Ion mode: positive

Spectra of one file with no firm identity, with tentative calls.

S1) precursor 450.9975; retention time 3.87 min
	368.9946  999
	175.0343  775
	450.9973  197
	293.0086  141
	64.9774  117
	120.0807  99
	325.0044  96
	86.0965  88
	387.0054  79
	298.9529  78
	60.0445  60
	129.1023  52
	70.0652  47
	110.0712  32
By mass alone: 129.1023 C6H13N2O+, 120.0807 C8H10N+, 86.0965 C5H12N+, 60.0445 C2H6NO+. No formula scored well. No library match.

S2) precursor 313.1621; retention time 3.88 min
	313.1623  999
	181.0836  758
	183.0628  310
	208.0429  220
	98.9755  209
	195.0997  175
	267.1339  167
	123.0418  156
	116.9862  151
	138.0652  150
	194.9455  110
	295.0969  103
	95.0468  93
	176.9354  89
Ion formula probably C14H26NaO6+.

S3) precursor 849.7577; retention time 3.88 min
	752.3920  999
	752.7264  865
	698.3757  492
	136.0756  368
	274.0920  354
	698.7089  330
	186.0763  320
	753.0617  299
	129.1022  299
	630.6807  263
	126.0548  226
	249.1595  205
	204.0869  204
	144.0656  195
By mass alone: 144.0656 C6H10NO3+, 136.0756 C8H10NO+, 129.1022 C6H13N2O+, 126.0548 C6H8NO2+. Often a marker: 136.0756 (tyrosine immonium); isomers are possible. No formula scored well. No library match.

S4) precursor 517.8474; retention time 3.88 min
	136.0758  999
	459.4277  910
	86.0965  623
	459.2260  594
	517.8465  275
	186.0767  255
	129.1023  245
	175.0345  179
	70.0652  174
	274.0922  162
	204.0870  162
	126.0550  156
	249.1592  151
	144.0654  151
By mass alone: 144.0654 C6H10NO3+, 136.0758 C8H10NO+, 129.1023 C6H13N2O+, 126.0550 C6H8NO2+, 86.0965 C5H12N+, 70.0652 C4H8N+. Often a marker: 136.0758 (tyrosine immonium), 86.0965 (leucine or isoleucine immonium), 70.0652 (proline immonium); isomers are possible. No formula scored well. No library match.

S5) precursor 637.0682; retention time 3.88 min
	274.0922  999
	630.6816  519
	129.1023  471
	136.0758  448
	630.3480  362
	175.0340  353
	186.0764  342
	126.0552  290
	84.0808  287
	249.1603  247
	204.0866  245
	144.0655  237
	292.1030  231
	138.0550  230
By mass alone: 144.0655 C6H10NO3+, 138.0550 C7H8NO2+, 136.0758 C8H10NO+, 129.1023 C6H13N2O+, 126.0552 C6H8NO2+, 84.0808 C5H10N+. Often a marker: 136.0758 (tyrosine immonium), 84.0808 (lysine or pipecolate immonium); isomers are possible. No formula scored well. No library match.

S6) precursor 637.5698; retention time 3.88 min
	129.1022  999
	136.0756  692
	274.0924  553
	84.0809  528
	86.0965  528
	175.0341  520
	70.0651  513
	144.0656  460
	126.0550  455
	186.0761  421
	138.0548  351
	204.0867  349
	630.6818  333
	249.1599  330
By mass alone: 144.0656 C6H10NO3+, 138.0548 C7H8NO2+, 136.0756 C8H10NO+, 129.1022 C6H13N2O+, 126.0550 C6H8NO2+, 86.0965 C5H12N+, 84.0809 C5H10N+, 70.0651 C4H8N+. Often a marker: 136.0756 (tyrosine immonium), 86.0965 (leucine or isoleucine immonium), 84.0809 (lysine or pipecolate immonium); isomers are possible. No formula scored well. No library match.

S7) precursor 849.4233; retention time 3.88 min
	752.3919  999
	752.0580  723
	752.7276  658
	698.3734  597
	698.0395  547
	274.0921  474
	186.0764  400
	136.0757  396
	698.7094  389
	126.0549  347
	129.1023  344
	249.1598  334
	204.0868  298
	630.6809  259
By mass alone: 136.0757 C8H10NO+, 129.1023 C6H13N2O+, 126.0549 C6H8NO2+. Often a marker: 136.0757 (tyrosine immonium); isomers are possible. No formula scored well. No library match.

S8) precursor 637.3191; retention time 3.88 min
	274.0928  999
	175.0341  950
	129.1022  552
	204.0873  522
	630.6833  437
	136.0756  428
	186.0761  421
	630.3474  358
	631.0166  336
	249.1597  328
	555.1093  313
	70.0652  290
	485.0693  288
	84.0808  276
By mass alone: 136.0756 C8H10NO+, 129.1022 C6H13N2O+, 84.0808 C5H10N+, 70.0652 C4H8N+. Often a marker: 136.0756 (tyrosine immonium), 84.0808 (lysine or pipecolate immonium), 70.0652 (proline immonium); isomers are possible. No formula scored well. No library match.

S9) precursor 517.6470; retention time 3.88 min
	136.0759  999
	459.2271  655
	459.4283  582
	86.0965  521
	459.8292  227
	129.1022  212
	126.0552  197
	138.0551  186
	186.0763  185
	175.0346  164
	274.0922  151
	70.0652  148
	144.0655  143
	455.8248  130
By mass alone: 144.0655 C6H10NO3+, 138.0551 C7H8NO2+, 136.0759 C8H10NO+, 129.1022 C6H13N2O+, 126.0552 C6H8NO2+, 86.0965 C5H12N+, 70.0652 C4H8N+. Often a marker: 136.0759 (tyrosine immonium), 86.0965 (leucine or isoleucine immonium); isomers are possible. No formula scored well. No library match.

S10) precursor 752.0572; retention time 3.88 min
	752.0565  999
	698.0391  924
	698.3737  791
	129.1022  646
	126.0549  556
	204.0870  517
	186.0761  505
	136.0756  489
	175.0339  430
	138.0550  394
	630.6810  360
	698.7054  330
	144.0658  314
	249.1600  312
By mass alone: 144.0658 C6H10NO3+, 138.0550 C7H8NO2+, 136.0756 C8H10NO+, 129.1022 C6H13N2O+, 126.0549 C6H8NO2+. Often a marker: 136.0756 (tyrosine immonium); isomers are possible. No formula scored well. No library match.

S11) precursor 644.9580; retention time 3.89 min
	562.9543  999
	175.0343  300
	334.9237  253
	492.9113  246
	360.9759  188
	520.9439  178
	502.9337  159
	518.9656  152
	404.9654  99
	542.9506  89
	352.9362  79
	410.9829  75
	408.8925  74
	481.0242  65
Likely inorganic or metal-containing ion.

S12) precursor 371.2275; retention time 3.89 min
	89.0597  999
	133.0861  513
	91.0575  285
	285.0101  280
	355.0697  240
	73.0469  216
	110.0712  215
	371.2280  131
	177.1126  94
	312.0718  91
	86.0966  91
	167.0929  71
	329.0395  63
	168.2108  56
[M+H]+ of C16H34O9; best candidate, uncertain: Octaethylene glycol, OCCOCCOCCOCCOCCOCCOCCOCCO. Another ion of the same compound would help confirm this.

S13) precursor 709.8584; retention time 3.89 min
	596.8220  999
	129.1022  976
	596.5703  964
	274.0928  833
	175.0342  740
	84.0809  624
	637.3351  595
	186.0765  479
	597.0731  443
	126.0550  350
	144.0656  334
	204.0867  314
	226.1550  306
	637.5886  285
By mass alone: 144.0656 C6H10NO3+, 129.1022 C6H13N2O+, 126.0550 C6H8NO2+, 84.0809 C5H10N+. Often a marker: 84.0809 (lysine or pipecolate immonium); isomers are possible. No formula scored well. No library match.

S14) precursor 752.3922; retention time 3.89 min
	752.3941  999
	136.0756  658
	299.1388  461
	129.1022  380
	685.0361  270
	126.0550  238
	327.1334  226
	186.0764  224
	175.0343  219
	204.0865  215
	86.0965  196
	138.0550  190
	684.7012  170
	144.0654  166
By mass alone: 144.0654 C6H10NO3+, 138.0550 C7H8NO2+, 136.0756 C8H10NO+, 129.1022 C6H13N2O+, 126.0550 C6H8NO2+, 86.0965 C5H12N+. Often a marker: 136.0756 (tyrosine immonium), 86.0965 (leucine or isoleucine immonium); isomers are possible. No formula scored well. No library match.

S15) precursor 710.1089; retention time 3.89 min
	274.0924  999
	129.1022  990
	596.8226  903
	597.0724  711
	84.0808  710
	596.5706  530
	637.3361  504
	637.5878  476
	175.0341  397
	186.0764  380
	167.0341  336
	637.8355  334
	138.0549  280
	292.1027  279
By mass alone: 138.0549 C7H8NO2+, 129.1022 C6H13N2O+, 84.0808 C5H10N+. Often a marker: 84.0808 (lysine or pipecolate immonium); isomers are possible. No formula scored well. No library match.

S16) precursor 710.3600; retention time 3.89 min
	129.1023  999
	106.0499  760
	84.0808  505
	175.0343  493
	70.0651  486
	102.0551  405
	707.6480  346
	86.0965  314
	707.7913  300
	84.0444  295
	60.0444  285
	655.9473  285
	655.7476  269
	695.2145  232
By mass alone: 129.1023 C6H13N2O+, 106.0499 C3H8NO3+, 102.0551 C4H8NO2+, 86.0965 C5H12N+, 84.0808 C5H10N+, 84.0444 C4H6NO+, 70.0651 C4H8N+, 60.0444 C2H6NO+. Often a marker: 86.0965 (leucine or isoleucine immonium), 84.0808 (lysine or pipecolate immonium), 84.0444 (glutamate or glutamine fragment); isomers are possible. No formula scored well. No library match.

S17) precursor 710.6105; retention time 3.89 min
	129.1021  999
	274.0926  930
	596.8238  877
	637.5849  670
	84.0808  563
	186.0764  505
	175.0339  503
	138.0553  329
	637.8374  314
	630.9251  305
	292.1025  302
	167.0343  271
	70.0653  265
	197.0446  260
By mass alone: 138.0553 C7H8NO2+, 129.1021 C6H13N2O+, 84.0808 C5H10N+, 70.0653 C4H8N+. Often a marker: 84.0808 (lysine or pipecolate immonium), 70.0653 (proline immonium); isomers are possible. No formula scored well. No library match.

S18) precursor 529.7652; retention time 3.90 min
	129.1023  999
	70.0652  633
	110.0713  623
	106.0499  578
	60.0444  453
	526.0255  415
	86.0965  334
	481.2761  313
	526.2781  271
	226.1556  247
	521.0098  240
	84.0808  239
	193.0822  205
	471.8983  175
By mass alone: 129.1023 C6H13N2O+, 110.0713 C5H8N3+, 106.0499 C3H8NO3+, 86.0965 C5H12N+, 84.0808 C5H10N+, 70.0652 C4H8N+, 60.0444 C2H6NO+. Often a marker: 110.0713 (histidine immonium), 86.0965 (leucine or isoleucine immonium), 84.0808 (lysine or pipecolate immonium); isomers are possible. No formula scored well. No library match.

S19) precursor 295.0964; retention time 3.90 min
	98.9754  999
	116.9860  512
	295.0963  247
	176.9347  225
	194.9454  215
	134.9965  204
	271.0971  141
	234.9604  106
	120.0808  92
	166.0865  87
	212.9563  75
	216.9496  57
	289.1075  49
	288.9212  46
By mass alone: 166.0865 C9H12NO2+, 120.0808 C8H10N+. No formula scored well. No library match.

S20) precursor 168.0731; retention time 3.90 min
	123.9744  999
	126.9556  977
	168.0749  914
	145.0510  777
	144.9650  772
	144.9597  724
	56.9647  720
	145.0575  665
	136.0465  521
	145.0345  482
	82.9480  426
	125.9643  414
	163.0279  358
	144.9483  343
Precursor loses CH4O to 136.0465. No formula scored well. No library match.

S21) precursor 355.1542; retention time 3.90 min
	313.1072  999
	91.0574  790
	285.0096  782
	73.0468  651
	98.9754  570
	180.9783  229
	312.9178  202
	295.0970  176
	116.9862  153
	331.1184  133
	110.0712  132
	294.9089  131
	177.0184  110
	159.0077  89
Precursor loses C3H6 to 313.1072. By mass alone: 110.0712 C5H8N3+. No formula scored well. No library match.

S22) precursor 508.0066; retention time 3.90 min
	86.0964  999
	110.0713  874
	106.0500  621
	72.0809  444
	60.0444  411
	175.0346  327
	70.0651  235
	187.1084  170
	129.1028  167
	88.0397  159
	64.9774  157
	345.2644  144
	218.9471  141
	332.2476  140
By mass alone: 129.1028 C6H13N2O+, 110.0713 C5H8N3+, 106.0500 C3H8NO3+, 88.0397 C3H6NO2+, 86.0964 C5H12N+, 72.0809 C4H10N+, 70.0651 C4H8N+, 60.0444 C2H6NO+. Often a marker: 110.0713 (histidine immonium), 86.0964 (leucine or isoleucine immonium), 70.0651 (proline immonium); isomers are possible. No formula scored well. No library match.

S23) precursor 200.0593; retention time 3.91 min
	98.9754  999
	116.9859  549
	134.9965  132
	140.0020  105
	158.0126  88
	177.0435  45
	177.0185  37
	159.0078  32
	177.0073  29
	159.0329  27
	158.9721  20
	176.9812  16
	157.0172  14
Likely calcium adduct ion: CaC7H14NO3+.

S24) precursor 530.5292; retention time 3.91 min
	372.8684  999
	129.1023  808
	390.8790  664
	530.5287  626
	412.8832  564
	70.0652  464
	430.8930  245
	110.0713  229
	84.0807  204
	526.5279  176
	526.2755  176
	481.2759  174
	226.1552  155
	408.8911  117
By mass alone: 129.1023 C6H13N2O+, 110.0713 C5H8N3+, 84.0807 C5H10N+, 70.0652 C4H8N+. Often a marker: 110.0713 (histidine immonium), 84.0807 (lysine or pipecolate immonium), 70.0652 (proline immonium); isomers are possible. No formula scored well. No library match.

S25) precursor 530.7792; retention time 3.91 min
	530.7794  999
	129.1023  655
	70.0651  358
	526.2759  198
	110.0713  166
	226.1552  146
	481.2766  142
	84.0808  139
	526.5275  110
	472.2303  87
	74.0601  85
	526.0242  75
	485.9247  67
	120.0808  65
By mass alone: 129.1023 C6H13N2O+, 120.0808 C8H10N+, 110.0713 C5H8N3+, 84.0808 C5H10N+, 74.0601 C3H8NO+, 70.0651 C4H8N+. Often a marker: 110.0713 (histidine immonium), 84.0808 (lysine or pipecolate immonium), 70.0651 (proline immonium); isomers are possible. No formula scored well. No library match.

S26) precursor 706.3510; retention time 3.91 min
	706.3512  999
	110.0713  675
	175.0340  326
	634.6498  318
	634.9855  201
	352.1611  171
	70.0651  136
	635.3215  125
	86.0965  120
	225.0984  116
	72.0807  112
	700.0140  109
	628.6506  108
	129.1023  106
By mass alone: 129.1023 C6H13N2O+, 110.0713 C5H8N3+, 86.0965 C5H12N+, 72.0807 C4H10N+, 70.0651 C4H8N+. Often a marker: 110.0713 (histidine immonium), 86.0965 (leucine or isoleucine immonium), 70.0651 (proline immonium); isomers are possible. No formula scored well. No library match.

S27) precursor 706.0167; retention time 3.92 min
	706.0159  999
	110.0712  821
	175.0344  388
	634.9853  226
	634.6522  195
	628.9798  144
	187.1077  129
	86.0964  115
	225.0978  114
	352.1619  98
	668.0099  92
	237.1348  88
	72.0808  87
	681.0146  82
By mass alone: 110.0712 C5H8N3+, 86.0964 C5H12N+, 72.0808 C4H10N+. Often a marker: 110.0712 (histidine immonium); isomers are possible. No formula scored well. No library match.

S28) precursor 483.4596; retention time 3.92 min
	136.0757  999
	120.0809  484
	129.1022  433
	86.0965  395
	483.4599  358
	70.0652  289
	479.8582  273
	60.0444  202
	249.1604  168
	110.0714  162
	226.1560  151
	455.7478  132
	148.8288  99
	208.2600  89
By mass alone: 136.0757 C8H10NO+, 129.1022 C6H13N2O+, 120.0809 C8H10N+, 110.0714 C5H8N3+, 86.0965 C5H12N+, 70.0652 C4H8N+, 60.0444 C2H6NO+. Often a marker: 136.0757 (tyrosine immonium), 120.0809 (phenylalanine immonium), 110.0714 (histidine immonium); isomers are possible. No formula scored well. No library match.

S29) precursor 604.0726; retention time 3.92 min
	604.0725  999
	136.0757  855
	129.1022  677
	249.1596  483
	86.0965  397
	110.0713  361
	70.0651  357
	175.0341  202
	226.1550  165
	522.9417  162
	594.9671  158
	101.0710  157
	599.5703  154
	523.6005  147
By mass alone: 136.0757 C8H10NO+, 129.1022 C6H13N2O+, 110.0713 C5H8N3+, 101.0710 C4H9N2O+, 86.0965 C5H12N+, 70.0651 C4H8N+. Often a marker: 136.0757 (tyrosine immonium), 110.0713 (histidine immonium), 86.0965 (leucine or isoleucine immonium); isomers are possible. No formula scored well. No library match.
